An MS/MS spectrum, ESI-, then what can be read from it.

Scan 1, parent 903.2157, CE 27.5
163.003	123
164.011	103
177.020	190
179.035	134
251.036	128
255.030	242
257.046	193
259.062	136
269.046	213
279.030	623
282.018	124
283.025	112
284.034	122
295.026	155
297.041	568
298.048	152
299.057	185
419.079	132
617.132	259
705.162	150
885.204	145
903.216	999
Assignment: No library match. No confident formula. Mass differences fit H2O to 885.204.

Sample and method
Source given for the study: Taxus wallichiana var. chinensis
Instrument: Q Exactive
Title: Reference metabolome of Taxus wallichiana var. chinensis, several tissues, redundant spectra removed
